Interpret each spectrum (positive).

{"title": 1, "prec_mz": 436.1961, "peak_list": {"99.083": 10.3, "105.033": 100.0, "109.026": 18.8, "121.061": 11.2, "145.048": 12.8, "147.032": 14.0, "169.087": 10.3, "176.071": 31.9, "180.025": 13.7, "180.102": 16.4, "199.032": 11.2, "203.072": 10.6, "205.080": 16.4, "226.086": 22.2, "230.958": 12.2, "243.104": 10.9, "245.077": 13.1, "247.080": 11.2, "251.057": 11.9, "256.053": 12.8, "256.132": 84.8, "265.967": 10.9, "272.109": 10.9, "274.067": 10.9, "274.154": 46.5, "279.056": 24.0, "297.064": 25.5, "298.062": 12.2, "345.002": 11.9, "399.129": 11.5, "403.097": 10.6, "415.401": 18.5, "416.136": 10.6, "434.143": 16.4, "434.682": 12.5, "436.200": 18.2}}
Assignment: Composition C22H30NO8+; not identified further. A better scan would help confirm this. Observed at 3.4 min.

{"title": 2, "prec_mz": 467.2256, "peak_list": {"85.027": [6.5, "C4H5O2+"], "87.007": [4.3, "C3H3O3+"], "97.028": [8.8, "C5H5O2+"], "99.042": [4.8, "C5H7O2+"], "105.072": 5.3, "109.026": 8.3, "119.085": [13.3, "C9H11+"], "133.099": [10.4, "C10H13+"], "134.057": 7.1, "135.057": 4.6, "145.048": [21.0, "C6H9O4+"], "145.101": [25.5, "C11H13+"], "147.114": 21.5, "159.027": [17.6, "C6H7O5+"], "159.120": 12.6, "161.132": [5.7, "C12H17+"], "171.113": 4.3, "176.069": 5.1, "197.130": [5.4, "C15H17+"], "201.161": [36.2, "C15H21+"], "203.070": [8.3, "C12H11O3+"], "203.178": [100.0, "C15H23+"], "204.183": 8.7, "205.064": [5.5, "C15H9O+"], "219.169": 11.3, "230.222": 4.4, "231.050": 6.0, "249.056": 5.8, "273.146": [4.3, "C17H21O3+"], "289.050": 6.9, "304.073": 6.2, "409.186": [6.2, "C21H29O8+ loss of C3H6O"], "441.141": 5.0, "464.172": 5.1, "465.142": 10.3, "467.229": [48.5, "C24H35O9+ (precursor)"]}}
Assignment: Ion formula probably C24H35O9+. Confidence 0.79. Observed at 3.4 min.

{"title": 3, "prec_mz": 467.2267, "peak_list": {"81.033": [4.4, "C5H5O+"], "85.026": [4.2, "C4H5O2+"], "87.008": [4.6, "C3H3O3+"], "95.084": [4.8, "C7H11+"], "97.029": 3.0, "105.017": [8.6, "C3H5O4+"], "105.069": 2.3, "109.029": 3.0, "109.099": [4.9, "C8H13+"], "119.084": 2.7, "127.038": [17.3, "C6H7O3+"], "130.077": 3.4, "131.086": 2.4, "133.101": [4.3, "C10H13+"], "145.048": [16.1, "C6H9O4+"], "145.100": [9.8, "C11H13+"], "146.053": 3.2, "147.115": [5.8, "C11H15+"], "159.028": [11.7, "C6H7O5+"], "159.115": [7.7, "C12H15+"], "161.131": [5.6, "C12H17+"], "163.061": 2.1, "201.162": [39.9, "C15H21+"], "203.178": [100.0, "C15H23+"], "204.181": 11.8, "219.174": [9.4, "C15H23O+"], "231.050": 8.3, "249.058": [10.7, "C9H13O8+"], "409.183": [13.2, "C21H29O8+ loss of C3H6O"], "410.189": 3.1, "465.141": 2.7, "467.225": [35.2, "C24H35O9+ (precursor)"]}}
Assignment: Ion formula probably C24H35O9+. Confidence 0.79. Observed at 3.5 min.

{"title": 4, "prec_mz": 436.1228, "peak_list": {"231.054": 5.9, "259.046": 2.3, "274.069": [100.0, "C14H12NO5+"], "275.075": 18.6, "297.061": 2.5, "419.206": 2.6, "436.121": [61.4, "C20H22NO10+ (precursor)"]}}
Assignment: Likely formula C20H21NO10 ([M+H]+, ion C20H22NO10+). Confidence 0.90. Observed at 3.5 min.

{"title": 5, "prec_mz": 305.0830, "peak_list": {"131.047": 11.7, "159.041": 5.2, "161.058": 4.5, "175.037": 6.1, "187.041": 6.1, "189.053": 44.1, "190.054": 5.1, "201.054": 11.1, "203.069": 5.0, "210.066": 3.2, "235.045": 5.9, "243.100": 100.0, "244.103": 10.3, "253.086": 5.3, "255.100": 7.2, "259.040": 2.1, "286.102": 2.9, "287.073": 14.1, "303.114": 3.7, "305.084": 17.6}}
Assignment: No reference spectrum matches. Formula candidates: C16H17O4S+ (score 0.56, explains 75%). Under C16H17O4S+: peaks explained: 287.073 C16H15O3S+, 255.100 C16H15O3+, 243.100 C15H15O3+, 203.069 C12H11O3+, 201.054 C12H9O3+, 189.053 C11H9O3+, 187.041 C8H11O3S+, 175.037 C10H7O3+, 161.058 C10H9O2+, 131.047 C9H7O+. Precursor loses H2O to 287.073. Observed at 3.5 min.

{"title": 6, "prec_mz": 679.3692, "peak_list": {"119.087": 23.5, "121.100": [56.2, "C9H13+"], "133.102": 16.9, "135.077": 20.8, "135.115": [15.2, "C10H15+"], "145.100": [16.9, "C11H13+"], "159.116": [27.5, "C12H15+"], "163.112": 14.6, "171.118": 18.1, "175.107": 20.8, "176.072": 20.4, "183.117": [12.9, "C14H15+"], "185.129": 22.7, "197.132": [12.5, "C15H17+"], "199.146": [16.1, "C15H19+"], "207.065": [17.1, "C11H11O4+"], "209.151": [15.6, "C13H21O2+"], "219.101": [15.4, "C13H15O3+"], "297.216": 20.0, "409.243": [13.8, "C19H37O9+"], "463.283": [81.5, "C23H43O9+"], "464.274": 13.5, "479.283": [21.5, "C23H43O10+"], "481.291": [87.5, "C30H41O5+"], "482.294": 38.8, "497.294": [13.3, "C23H45O11+"], "499.299": [100.0, "C30H43O6+"], "500.313": 28.7, "515.300": 48.5, "517.313": [56.7, "C30H45O7+"], "518.327": 13.7, "607.210": 26.5, "625.338": [15.0, "C36H49O9+ loss of 3 H2O"], "643.341": [20.0, "C36H51O10+ loss of 2 H2O"], "661.362": 27.3, "677.338": 26.5}}
Assignment: Ion formula probably C36H55O12+. This ion alone may not settle the call. Confidence 0.58. Observed at 3.5 min.

{"title": 7, "prec_mz": 605.2955, "peak_list": {"119.083": 2.7, "123.044": 2.4, "127.039": 3.0, "133.063": 2.1, "145.056": 2.1, "147.117": 3.6, "161.130": [6.7, "C12H17+"], "162.136": 2.2, "163.078": 3.0, "171.117": 2.2, "173.097": 2.5, "175.073": 3.6, "177.087": 2.1, "189.091": 2.1, "189.126": 2.3, "201.091": 3.2, "277.159": 2.1, "312.122": 11.6, "315.086": [6.2, "C17H15O6+"], "321.187": [8.5, "C15H29O7+"], "323.200": [20.7, "C22H27O2+"], "324.206": 3.8, "337.215": [9.1, "C23H29O2+"], "339.195": [6.2, "C22H27O3+"], "365.211": 8.8, "383.220": [32.1, "C24H31O4+"], "384.226": 3.3, "389.209": 2.2, "407.219": 2.4, "425.231": [5.9, "C26H33O5+"], "443.242": [100.0, "C26H35O6+"], "444.247": 35.4, "445.251": 4.0, "485.259": 2.2, "503.225": 2.4, "605.294": [28.2, "C32H45O11+ (precursor)"]}}
Assignment: Likely formula C32H44O11 ([M+H]+, ion C32H45O11+). Confidence 0.72. Observed at 3.6 min.
Possible structures for C32H44O11 [M+H]+ (probability): CC(=O)OC1C(c2ccc(=O)oc2)C2(C)CCC3C(CCC4CC(OC5OC(CO)C(O)C(O)C5O)CCC43C)C23OC13 23%; CC(=O)OC1CC2(O)C3CCC4=CC(OC5OC(CO)C(O)C(O)C5O)CCC4(C)C3CCC2(C)C1c1ccc(=O)oc1 7%; something else 70%

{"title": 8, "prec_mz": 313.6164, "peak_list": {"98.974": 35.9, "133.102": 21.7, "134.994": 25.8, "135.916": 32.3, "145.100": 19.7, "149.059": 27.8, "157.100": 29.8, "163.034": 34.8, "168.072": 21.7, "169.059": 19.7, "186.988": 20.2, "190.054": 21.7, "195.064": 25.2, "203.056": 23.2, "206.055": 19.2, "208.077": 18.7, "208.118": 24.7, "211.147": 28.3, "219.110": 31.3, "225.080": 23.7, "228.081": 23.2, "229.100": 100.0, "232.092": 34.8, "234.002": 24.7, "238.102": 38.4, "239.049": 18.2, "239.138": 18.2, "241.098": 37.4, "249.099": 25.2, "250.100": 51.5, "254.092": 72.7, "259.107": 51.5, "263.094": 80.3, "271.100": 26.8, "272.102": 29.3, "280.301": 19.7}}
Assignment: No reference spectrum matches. Formula: undetermined. Observed at 3.7 min.

{"title": 9, "prec_mz": 564.2794, "peak_list": {"145.103": 9.2, "147.117": 12.1, "159.079": [5.8, "C11H11O+"], "195.121": [7.1, "C8H19O5+"], "199.110": [7.9, "C14H15O+"], "224.101": 6.5, "242.113": 9.7, "256.133": [7.9, "C16H18NO2+"], "327.190": 7.6, "339.193": [5.9, "C22H27O3+"], "355.192": [23.8, "C15H31O9+"], "387.192": [8.9, "C26H27O3+"], "389.194": [6.2, "C22H29O6+"], "405.205": [8.4, "C26H29O4+"], "415.213": 6.0, "423.213": [11.0, "C26H31O5+"], "424.229": [5.9, "C22H34NO7+"], "433.202": [9.5, "C20H33O10+"], "441.228": 9.3, "442.232": 7.6, "451.209": [22.2, "C27H31O6+"], "452.213": 6.5, "454.260": 7.1, "465.223": [6.4, "C28H33O6+ loss of CH9NO4"], "469.173": 6.2, "469.222": [37.6, "C27H33O7+ loss of C2H9NO3"], "470.224": 12.2, "487.231": [30.4, "C27H35O8+ loss of C2H7NO2"], "488.223": [6.0, "C26H34NO8+ loss of C3H8O2"], "507.241": 6.5, "547.254": [100.0, "C29H39O10+ loss of NH3"], "548.257": 31.2, "548.715": 13.2, "557.231": 15.6, "557.723": 15.6, "562.165": 9.0}}
Assignment: Likely formula C29H38O10 ([M+NH4]+, ion C29H42NO10+). A better scan would help confirm this. Confidence 0.72. Observed at 3.7 min.

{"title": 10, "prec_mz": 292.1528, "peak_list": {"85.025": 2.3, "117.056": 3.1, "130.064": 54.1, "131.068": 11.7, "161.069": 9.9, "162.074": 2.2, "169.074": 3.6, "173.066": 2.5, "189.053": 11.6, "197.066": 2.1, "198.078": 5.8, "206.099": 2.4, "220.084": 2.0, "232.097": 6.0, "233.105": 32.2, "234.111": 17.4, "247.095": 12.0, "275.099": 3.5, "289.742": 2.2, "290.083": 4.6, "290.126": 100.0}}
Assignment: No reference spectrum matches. Formula: undetermined. Precursor loses C2H7N to 247.095. Small ions: 130.064 C9H8N+. Observed at 3.7 min.

{"title": 11, "prec_mz": 247.0957, "peak_list": {"131.048": [24.0, "C9H7O+"], "159.045": 4.3, "161.059": 2.5, "189.054": [100.0, "C11H9O3+ loss of C3H6O"], "190.057": 10.4, "247.096": [68.2, "C14H15O4+ (precursor)"]}}
Assignment: [M+H]+ of C14H14O4; a weak lead is 7-methoxy-8-(3-oxobutyl)chromen-2-one, COc1ccc2ccc(=O)oc2c1CCC(C)=O or something close to it. Confidence 0.51. Observed at 3.8 min.
Possible structures for C14H14O4 [M+H]+ (probability): 7-methoxy-8-(3-oxobutyl)chromen-2-one, COc1ccc2ccc(=O)oc2c1CCC(C)=O 42%; something else 58%

{"title": 12, "prec_mz": 247.0955, "peak_list": {"131.049": [22.7, "C9H7O+"], "159.041": 6.6, "161.061": 8.2, "177.051": 4.0, "189.054": [100.0, "C11H9O3+ loss of C3H6O"], "190.059": 11.4, "218.050": 2.9, "228.080": 3.6, "229.084": 2.4, "231.045": 2.1, "247.097": [67.7, "C14H15O4+ (precursor)"]}}
Assignment: Likely formula C14H14O4 ([M+H]+, ion C14H15O4+). A better scan would help confirm this. Confidence 0.81. Observed at 3.8 min.
Possible structures for C14H14O4 [M+H]+ (probability): Diallyl phthalate, C=CCOC(=O)c1ccccc1C(=O)OCC=C 18%; 7-methoxy-8-(3-oxobutyl)chromen-2-one, COc1ccc2ccc(=O)oc2c1CCC(C)=O 7%; 8-methoxy-3-methylidene-4-(2-oxopropyl)-4H-chromen-2-one, C=C1C(=O)Oc2c(OC)cccc2C1CC(C)=O 3%; something else 72%

{"title": 13, "prec_mz": 245.0800, "peak_list": {"128.033": 1.0, "128.059": 2.3, "131.049": [2.1, "C9H7O+"], "137.025": 1.0, "147.046": 2.7, "155.059": 1.1, "161.060": 1.2, "163.041": 2.4, "167.048": [1.0, "C12H7O+ loss of C2H6O3"], "171.076": 2.8, "175.038": [3.5, "C10H7O3+ loss of C4H6O"], "183.090": 1.0, "184.046": 1.2, "187.035": 1.2, "189.050": 5.9, "189.091": 2.9, "190.059": 1.2, "190.095": 1.6, "191.033": [11.5, "C10H7O4+ loss of C4H6"], "199.032": 1.0, "199.073": [5.9, "C13H11O2+ loss of CH2O2"], "202.055": 1.5, "203.033": [5.3, "C11H7O4+ loss of C3H6"], "203.070": [11.8, "C12H11O3+ loss of C2H2O"], "204.069": 1.7, "212.024": 1.7, "212.048": 5.3, "215.032": [1.2, "C12H7O4+ loss of C2H6"], "216.040": 1.2, "217.051": 1.1, "217.085": [5.2, "C13H13O3+ loss of CO"], "226.092": 0.9, "227.071": 7.6, "230.055": 1.4, "230.172": 1.1, "245.079": [100.0, "C14H13O4+ (precursor)"]}}
Assignment: Likely formula C14H12O4 ([M+H]+, ion C14H13O4+). A better scan would help confirm this. Confidence 0.89. Observed at 3.8 min.

{"title": 14, "prec_mz": 450.1389, "peak_list": {"105.036": 2.6, "113.877": 2.8, "127.037": [4.2, "C6H7O3+"], "134.059": [100.0, "C8H8NO+"], "135.061": 11.0, "139.072": 2.7, "155.041": 2.8, "157.098": 3.9, "159.116": 2.7, "159.976": 3.0, "165.087": 3.0, "187.073": 2.7, "191.075": 2.6, "205.120": 3.2, "212.038": 2.7, "239.153": 3.5, "245.077": [8.1, "C14H13O4+"], "253.073": 3.0, "268.064": 3.5, "278.092": 3.7, "293.064": 3.1, "296.112": [14.3, "C14H18NO6+"], "313.191": 3.5, "321.049": 4.0, "359.146": 3.5, "359.189": 3.2, "361.080": 3.1, "366.130": 4.5, "367.133": 2.7, "379.025": 2.9, "383.468": 3.5, "428.211": 3.3, "431.271": 3.1, "432.105": 2.8, "448.121": 10.2, "450.140": [27.9, "C21H24NO10+ (precursor)"]}}
Assignment: Likely formula C21H23NO10 ([M+H]+, ion C21H24NO10+). A better scan would help confirm this. Confidence 0.92. Observed at 3.8 min.

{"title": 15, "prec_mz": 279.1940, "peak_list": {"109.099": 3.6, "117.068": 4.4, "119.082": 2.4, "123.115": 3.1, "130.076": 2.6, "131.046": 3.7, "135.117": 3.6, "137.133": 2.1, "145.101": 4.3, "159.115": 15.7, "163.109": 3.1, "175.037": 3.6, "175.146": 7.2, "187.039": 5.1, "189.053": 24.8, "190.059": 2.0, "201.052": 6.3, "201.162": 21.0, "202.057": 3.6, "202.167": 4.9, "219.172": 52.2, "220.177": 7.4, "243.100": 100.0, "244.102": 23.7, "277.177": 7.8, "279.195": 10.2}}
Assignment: Ion formula probably C17H27O3+. Much of the strong signal is not assigned to this ion. Observed at 3.9 min.

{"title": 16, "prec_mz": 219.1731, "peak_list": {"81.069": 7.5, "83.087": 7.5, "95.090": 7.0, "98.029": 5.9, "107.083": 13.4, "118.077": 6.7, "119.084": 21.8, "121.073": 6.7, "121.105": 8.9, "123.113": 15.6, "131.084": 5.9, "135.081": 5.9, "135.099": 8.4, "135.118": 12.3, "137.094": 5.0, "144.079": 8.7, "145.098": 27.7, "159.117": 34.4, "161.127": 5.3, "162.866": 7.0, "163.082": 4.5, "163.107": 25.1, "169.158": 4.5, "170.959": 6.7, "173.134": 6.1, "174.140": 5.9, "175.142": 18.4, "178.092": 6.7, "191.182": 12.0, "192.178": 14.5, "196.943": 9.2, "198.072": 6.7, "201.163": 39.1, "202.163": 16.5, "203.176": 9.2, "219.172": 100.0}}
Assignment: Composition C15H23O+; not identified further. Observed at 3.9 min.

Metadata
Organism: Citrus sinensis
Instrument: maXis 4G
Preparation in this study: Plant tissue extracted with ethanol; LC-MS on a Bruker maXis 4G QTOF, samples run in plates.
Genotype: rootstock: Swingle
Hlb disease rating: 5
Strain: Valencia
Material: Leaf
Project: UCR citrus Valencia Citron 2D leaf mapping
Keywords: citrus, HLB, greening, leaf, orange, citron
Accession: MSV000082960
